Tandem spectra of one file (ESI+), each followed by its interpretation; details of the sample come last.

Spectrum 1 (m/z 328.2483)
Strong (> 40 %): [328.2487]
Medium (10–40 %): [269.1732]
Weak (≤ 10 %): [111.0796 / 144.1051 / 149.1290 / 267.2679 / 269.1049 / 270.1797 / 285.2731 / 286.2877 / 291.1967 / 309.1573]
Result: Ion formula probably C18H34NO4+. RT 298 s.

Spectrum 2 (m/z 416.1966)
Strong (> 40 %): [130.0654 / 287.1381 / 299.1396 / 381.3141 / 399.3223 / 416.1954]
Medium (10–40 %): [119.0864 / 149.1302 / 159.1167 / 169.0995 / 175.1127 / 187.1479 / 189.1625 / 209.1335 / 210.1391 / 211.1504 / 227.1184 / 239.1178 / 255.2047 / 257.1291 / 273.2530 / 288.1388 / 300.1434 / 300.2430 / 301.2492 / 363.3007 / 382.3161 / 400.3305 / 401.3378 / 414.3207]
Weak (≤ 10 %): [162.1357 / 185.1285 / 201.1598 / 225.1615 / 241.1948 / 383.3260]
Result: Low-mass fragments fit 159.1167 C12H15+, 130.0654 C9H8N+, 119.0864 C9H11+. Often a marker: 130.0654 (indole methylene); isomers are possible. Formula candidates: C25H26N3O3+ (score 0.24, explains 63%). RT 329 s.

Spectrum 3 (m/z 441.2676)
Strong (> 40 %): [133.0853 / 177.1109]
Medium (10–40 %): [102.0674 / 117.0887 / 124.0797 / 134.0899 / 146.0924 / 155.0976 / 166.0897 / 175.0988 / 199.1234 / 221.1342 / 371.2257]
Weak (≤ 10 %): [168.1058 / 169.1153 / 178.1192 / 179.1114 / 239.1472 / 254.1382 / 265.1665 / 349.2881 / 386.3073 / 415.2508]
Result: Ion formula probably C20H41O10+. Class: Organooxygen compounds. (p = 0.87). RT 286 s.
Annotated peaks: 415.2508 C18H39O10+ (C2H2 lost); 371.2257 C16H35O9+ (C4H6O lost); 239.1472 C10H23O6+; 177.1109 C8H17O4+; 133.0853 C6H13O3+
Chance of each structure: decaethylene glycol, OCCOCCOCCOCCOCCOCCOCCOCCOCCOCCO as [M+H-H2O]+, p=0.30; 1,4,7,10,13,16,19,22,25,28-decaoxacyclotriacontane, C1COCCOCCOCCOCCOCCOCCOCCOCCOCCO1 as [M+H]+, p=0.07; none of these, p=0.63

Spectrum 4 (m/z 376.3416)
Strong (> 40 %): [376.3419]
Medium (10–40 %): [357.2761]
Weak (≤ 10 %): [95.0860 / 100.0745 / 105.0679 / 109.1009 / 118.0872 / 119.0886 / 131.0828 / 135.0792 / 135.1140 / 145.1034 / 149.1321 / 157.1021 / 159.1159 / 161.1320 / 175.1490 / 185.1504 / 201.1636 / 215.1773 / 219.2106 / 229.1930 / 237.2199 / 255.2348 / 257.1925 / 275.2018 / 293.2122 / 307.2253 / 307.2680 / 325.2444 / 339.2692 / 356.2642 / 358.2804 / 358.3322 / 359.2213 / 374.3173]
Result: Neutral losses: H2O to 358.3322. Low-mass fragments fit 161.1320 C12H17+, 157.1021 C12H13+, 149.1321 C11H17+, 118.0872 C5H12NO2+, 109.1009 C8H13+, 95.0860 C7H11+. RT 363 s.

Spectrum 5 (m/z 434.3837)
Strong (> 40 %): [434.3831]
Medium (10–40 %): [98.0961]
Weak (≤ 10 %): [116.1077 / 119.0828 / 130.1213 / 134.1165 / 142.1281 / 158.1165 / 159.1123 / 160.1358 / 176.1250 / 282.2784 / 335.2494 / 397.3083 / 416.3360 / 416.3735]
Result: Neutral losses: H2O to 416.3735. Formula candidates: C24H52NO5+ (score 0.86, explains 49%). If C24H52NO5+: peaks explained: 416.3735 C24H50NO4+, 158.1165 C8H16NO2+, 134.1165 C6H16NO2+, 130.1213 C7H16NO+, 116.1077 C6H14NO+, 98.0961 C6H12N+. RT 380 s.

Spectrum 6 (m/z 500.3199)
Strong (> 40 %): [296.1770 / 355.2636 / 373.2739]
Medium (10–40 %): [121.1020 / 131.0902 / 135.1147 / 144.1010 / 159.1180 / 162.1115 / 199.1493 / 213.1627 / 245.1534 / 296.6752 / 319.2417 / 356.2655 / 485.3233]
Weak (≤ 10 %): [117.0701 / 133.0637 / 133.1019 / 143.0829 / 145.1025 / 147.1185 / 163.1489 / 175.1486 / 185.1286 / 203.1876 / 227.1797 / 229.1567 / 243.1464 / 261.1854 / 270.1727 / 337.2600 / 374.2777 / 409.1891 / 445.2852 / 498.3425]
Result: Low-mass fragments fit 163.1489 C12H19+, 133.1019 C10H13+, 121.1020 C9H13+, 117.0701 C9H9+. RT 314 s.

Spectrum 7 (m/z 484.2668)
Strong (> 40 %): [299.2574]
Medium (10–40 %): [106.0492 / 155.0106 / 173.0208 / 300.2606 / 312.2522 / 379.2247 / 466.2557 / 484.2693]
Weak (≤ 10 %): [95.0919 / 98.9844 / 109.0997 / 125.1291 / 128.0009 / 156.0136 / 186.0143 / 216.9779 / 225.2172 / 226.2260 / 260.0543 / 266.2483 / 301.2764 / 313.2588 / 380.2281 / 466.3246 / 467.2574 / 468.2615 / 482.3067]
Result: A weak lead: LPS 15:0, C21H42NO9P, [M+H]+. (p = 0.53). RT 363 s.
Annotated peaks: 484.2693 C21H43NO9P+ precursor; 466.2557 C21H41NO8P+ (H2O lost); 379.2247 C18H36O6P+; 312.2522 C18H34NO3+; 299.2574 C18H35O3+; 173.0208 C3H10O6P+; 155.0106 C3H8O5P+; 106.0492 C3H8NO3+; 98.9844 H4O4P+

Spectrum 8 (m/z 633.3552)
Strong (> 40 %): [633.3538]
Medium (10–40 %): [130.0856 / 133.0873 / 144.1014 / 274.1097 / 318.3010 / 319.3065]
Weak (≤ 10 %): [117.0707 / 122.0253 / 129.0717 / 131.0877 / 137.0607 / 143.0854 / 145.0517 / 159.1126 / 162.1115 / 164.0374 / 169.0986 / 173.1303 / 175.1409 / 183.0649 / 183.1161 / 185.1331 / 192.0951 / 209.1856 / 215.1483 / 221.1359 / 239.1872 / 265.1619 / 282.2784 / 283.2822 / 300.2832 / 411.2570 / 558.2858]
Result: Low-mass fragments fit 143.0854 C11H11+, 137.0607 C8H9O2+, 117.0707 C9H9+. RT 352 s.

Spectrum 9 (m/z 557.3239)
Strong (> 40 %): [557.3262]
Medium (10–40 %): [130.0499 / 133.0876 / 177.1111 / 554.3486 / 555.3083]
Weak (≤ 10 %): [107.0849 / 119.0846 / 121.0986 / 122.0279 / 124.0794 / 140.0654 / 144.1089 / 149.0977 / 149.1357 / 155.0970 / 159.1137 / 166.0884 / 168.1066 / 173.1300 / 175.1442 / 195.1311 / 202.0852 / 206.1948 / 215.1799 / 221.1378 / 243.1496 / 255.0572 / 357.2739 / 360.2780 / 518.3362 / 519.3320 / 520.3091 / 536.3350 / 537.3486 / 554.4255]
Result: Low-mass fragments fit 130.0499 C5H8NO3+, 107.0849 C8H11+. RT 308 s.

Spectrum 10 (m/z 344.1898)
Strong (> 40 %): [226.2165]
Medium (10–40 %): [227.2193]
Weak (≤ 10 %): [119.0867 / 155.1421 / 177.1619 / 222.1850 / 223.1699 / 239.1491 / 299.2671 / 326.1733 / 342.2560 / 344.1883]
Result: Formula candidates: C17H30NO4S+ (score 0.16, explains 50%). RT 304 s.

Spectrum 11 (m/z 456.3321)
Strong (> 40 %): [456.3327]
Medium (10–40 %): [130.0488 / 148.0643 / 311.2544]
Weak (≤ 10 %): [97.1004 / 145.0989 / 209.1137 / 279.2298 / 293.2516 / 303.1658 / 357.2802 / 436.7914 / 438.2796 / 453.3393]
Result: Ion formula probably C25H46NO6+. RT 322 s.

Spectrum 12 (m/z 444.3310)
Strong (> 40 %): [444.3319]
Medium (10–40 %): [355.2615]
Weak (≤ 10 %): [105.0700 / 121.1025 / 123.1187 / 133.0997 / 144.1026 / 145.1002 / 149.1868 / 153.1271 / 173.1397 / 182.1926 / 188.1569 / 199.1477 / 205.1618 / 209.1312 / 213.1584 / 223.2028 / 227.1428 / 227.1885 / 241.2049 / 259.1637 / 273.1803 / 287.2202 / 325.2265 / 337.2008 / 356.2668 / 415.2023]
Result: Low-mass fragments fit 144.1026 C7H14NO2+, 105.0700 C8H9+. RT 347 s.

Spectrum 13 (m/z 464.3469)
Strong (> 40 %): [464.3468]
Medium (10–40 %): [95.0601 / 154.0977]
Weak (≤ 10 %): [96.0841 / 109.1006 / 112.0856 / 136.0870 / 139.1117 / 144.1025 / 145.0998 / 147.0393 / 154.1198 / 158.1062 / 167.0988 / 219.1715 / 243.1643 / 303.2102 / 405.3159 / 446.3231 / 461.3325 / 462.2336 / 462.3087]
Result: Low-mass fragments fit 144.1025 C7H14NO2+, 109.1006 C8H13+, 95.0601 C5H7N2+. RT 318 s.

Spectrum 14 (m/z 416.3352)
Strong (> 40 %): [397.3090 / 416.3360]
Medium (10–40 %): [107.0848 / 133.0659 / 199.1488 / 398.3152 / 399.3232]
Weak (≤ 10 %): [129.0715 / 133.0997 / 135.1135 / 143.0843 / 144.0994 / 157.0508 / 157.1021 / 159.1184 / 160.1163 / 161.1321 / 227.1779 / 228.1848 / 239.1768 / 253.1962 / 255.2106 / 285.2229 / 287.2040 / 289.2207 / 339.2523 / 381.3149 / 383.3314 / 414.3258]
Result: Low-mass fragments fit 161.1321 C12H17+, 157.1021 C12H13+. RT 377 s.

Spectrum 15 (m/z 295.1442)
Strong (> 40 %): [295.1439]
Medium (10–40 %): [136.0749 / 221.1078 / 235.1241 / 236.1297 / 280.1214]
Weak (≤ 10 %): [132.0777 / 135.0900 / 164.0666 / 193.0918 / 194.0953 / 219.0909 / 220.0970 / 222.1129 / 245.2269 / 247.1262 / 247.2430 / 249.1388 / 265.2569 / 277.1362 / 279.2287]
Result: Ion C18H19N2O2+, likely [M+H]+ of C18H18N2O2; structure open. (p = 0.89). RT 307 s.
Annotated peaks: 295.1439 C18H19N2O2+ precursor; 280.1214 C17H16N2O2+•; 249.1388 C17H17N2+ (CH2O2 lost); 236.1297 C16H16N2+•; 235.1241 C16H15N2+ (C2H4O2 lost); 221.1078 C15H13N2+ (C3H6O2 lost); 219.0909 C15H11N2+ (C3H8O2 lost); 194.0953 C14H12N+; 136.0749 C8H10NO+

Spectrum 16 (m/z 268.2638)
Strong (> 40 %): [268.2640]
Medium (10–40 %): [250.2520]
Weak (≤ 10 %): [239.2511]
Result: Ion formula C17H34NO+; adduct and structure open. A better scan would help confirm this. (p = 0.97). RT 343 s.
Annotated peaks: 268.2640 C17H34NO+ precursor; 250.2520 C17H32N+ (H2O lost)
Chance of each structure for C17H33NO [M+H]+: CCCCCCCCC1OCN2CC(CC)CCC12, p=0.11; CCCCCCCCCCC1OCN2CCCCC12, p=0.10; 5-decylazepane-2-carbaldehyde, CCCCCCCCCCC1CCNC(C=O)CC1, p=0.05; none of these, p=0.74

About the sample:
Organism: Homo sapiens
Mass spectrometer: maXis
Study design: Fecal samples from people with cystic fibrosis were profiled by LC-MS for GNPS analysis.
Material: feces
Clinical group: cystic fibrosis
Data set: CF Fecal study
